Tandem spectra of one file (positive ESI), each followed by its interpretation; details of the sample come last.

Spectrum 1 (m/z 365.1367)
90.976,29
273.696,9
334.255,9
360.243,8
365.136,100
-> Tentative composition C20H22NaO5+. Another ion of the same compound would help confirm this. RT = 8.0 min

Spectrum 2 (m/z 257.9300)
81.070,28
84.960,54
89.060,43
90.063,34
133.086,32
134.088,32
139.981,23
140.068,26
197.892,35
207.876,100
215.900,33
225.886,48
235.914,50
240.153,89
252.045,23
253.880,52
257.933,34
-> Likely inorganic or metal-containing ion. This scan alone may not settle the call. RT = 8.0 min

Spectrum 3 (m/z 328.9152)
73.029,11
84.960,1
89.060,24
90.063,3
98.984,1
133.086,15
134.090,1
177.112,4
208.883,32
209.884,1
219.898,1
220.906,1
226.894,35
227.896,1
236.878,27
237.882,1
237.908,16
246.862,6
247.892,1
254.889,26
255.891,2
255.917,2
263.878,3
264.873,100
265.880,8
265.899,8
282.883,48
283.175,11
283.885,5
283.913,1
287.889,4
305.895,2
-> Likely inorganic or metal-containing ion. RT = 7.9 min

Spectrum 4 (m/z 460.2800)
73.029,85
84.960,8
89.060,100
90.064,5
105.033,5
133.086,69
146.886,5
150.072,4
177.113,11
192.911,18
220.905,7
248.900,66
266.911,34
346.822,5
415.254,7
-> Low-mass fragments fit 89.060 C4H9O2+, 73.029 C3H5O2+. Candidate ion formulas, none certain: C25H38N3O5+ (49% of fragment height). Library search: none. RT = 7.9 min

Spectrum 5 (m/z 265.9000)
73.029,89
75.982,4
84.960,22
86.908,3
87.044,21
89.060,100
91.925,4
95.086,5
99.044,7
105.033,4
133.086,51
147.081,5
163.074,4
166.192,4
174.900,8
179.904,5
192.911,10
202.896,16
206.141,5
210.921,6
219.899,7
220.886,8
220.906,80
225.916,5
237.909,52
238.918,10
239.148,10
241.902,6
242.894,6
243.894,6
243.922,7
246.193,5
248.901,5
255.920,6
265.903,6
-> Likely iron adduct ion: Fe2C4H10O4S+. RT = 7.9 min

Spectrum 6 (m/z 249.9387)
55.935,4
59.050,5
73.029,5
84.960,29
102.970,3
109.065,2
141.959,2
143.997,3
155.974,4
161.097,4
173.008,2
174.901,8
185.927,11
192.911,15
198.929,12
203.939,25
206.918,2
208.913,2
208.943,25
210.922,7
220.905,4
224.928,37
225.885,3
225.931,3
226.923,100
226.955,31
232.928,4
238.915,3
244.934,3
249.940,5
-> Likely inorganic or metal-containing ion. RT = 7.9 min

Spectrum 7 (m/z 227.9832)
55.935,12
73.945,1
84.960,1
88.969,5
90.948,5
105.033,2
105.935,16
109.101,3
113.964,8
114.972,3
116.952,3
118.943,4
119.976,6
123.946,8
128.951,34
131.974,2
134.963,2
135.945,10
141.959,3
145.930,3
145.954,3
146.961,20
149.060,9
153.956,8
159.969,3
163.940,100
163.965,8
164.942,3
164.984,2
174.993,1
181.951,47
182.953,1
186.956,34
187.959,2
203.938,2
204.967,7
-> Likely inorganic or metal-containing ion. RT = 8.0 min

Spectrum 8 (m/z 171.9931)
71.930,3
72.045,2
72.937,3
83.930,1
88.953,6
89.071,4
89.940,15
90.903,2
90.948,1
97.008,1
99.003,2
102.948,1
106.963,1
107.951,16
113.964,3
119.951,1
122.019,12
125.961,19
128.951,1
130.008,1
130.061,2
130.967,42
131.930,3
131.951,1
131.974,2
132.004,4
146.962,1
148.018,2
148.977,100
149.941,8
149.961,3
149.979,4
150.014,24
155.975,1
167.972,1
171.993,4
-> Likely inorganic or metal-containing ion. RT = 7.9 min

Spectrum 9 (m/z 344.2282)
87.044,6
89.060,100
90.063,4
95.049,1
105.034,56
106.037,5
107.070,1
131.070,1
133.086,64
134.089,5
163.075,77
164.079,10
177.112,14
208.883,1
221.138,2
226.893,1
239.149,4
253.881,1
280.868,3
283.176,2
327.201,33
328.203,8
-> Likely heptaethylene glycol, OCCOCCOCCOCCOCCOCCOCCO (C14H30O8, [M+NH4]+). Class: Organooxygen compounds. RT = 8.0 min.
Candidates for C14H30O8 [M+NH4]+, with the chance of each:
heptaethylene glycol, OCCOCCOCCOCCOCCOCCOCCO, p=89%
something else, p=11%
Assigned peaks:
87.044 = C4H7O2+
89.060 = C4H9O2+
105.034 = C7H5O+
133.086 = C6H13O3+
163.075 = C10H11O2+ (loss of C4H23NO6)
177.112 = C8H17O4+ (loss of C6H17NO4)
327.201 = C14H31O8+ (loss of NH3)

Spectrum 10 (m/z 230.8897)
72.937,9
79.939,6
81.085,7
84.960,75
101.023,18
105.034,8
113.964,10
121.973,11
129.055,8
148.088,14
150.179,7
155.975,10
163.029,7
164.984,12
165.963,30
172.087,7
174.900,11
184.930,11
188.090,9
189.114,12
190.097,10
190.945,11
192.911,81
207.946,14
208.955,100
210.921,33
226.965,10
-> Likely inorganic or metal-containing ion. RT = 7.9 min

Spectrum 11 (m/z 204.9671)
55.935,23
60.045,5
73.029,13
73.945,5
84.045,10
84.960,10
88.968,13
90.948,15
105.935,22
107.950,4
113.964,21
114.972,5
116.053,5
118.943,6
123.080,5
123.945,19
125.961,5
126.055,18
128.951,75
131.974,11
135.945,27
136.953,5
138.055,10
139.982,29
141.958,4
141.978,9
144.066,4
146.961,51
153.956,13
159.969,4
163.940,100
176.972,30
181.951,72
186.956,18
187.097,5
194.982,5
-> Likely inorganic or metal-containing ion. RT = 8.0 min

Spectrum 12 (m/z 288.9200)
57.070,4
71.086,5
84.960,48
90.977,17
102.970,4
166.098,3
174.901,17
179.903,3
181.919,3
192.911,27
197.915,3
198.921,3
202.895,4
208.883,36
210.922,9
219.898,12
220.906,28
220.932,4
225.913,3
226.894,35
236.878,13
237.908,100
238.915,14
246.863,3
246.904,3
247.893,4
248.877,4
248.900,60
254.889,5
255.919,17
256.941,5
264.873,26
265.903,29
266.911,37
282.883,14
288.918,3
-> Likely inorganic or metal-containing ion. RT = 8.0 min

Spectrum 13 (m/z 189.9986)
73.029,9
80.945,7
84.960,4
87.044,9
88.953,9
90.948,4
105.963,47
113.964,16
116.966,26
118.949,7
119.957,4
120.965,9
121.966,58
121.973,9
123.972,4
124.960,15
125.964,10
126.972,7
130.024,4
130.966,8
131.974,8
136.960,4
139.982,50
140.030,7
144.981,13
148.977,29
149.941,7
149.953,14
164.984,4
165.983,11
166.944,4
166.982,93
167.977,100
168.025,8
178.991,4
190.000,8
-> Likely inorganic or metal-containing ion. RT = 7.9 min

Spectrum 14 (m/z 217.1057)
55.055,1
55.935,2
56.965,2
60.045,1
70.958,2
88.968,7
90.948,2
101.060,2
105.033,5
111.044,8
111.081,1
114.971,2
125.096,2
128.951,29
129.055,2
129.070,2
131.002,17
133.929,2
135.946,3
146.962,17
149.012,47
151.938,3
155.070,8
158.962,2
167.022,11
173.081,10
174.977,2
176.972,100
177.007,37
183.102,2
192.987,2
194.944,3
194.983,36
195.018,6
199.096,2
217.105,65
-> Likely inorganic or metal-containing ion. This scan alone may not settle the call. RT = 8.0 min

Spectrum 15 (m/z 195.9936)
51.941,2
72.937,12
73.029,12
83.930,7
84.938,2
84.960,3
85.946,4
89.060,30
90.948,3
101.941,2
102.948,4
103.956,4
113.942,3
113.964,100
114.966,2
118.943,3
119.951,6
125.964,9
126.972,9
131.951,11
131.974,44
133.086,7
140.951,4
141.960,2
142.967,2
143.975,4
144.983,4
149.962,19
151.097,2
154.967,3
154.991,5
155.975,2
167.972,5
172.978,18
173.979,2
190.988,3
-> Likely inorganic or metal-containing ion. RT = 7.9 min

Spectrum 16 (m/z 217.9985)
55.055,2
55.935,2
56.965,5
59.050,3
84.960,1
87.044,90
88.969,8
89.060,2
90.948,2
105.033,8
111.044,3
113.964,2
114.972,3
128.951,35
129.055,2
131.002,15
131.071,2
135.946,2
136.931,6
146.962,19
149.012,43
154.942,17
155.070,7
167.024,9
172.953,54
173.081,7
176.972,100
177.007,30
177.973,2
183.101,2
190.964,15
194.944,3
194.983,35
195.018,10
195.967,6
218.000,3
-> Likely iron adduct ion: FeC5H10N2O4+. RT = 8.0 min

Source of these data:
Source: Homo sapiens
Mass spectrometer: Q Exactive
Time: day 4
Method: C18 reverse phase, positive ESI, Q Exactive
Extract: ethanol-water (9:1)
